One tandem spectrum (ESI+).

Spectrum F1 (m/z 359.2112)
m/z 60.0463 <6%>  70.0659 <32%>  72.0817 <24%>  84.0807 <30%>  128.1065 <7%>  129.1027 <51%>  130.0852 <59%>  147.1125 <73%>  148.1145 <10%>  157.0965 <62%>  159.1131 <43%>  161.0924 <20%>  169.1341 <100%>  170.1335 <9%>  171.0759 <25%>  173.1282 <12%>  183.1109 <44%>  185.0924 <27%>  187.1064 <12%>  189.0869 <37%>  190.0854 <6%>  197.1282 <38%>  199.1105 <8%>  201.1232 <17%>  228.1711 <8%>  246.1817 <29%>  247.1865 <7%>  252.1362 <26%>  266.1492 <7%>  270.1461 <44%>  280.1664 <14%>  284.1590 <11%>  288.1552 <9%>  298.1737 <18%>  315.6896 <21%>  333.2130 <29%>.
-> Low-mass fragments fit 128.1065 C7H14NO+, 84.0807 C5H10N+. Formula: undetermined. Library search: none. Retention time: 1.0 min.

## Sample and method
Source given for the study: food metagenome
Acquired on: maXis
Study design: Untargeted LC-MS/MS foodomics survey of many different foods (plants, meats, fish, teas, nuts) extracted with ethanol. Each sample is a different food item, so the design is a catalogue of food types rather than an intervention.
Method: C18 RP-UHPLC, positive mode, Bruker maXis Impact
Material: african catfish
Food type: Catfish_cooked_NS_as_to_cooking_method
Extract: ethanol
Setting: food
Study: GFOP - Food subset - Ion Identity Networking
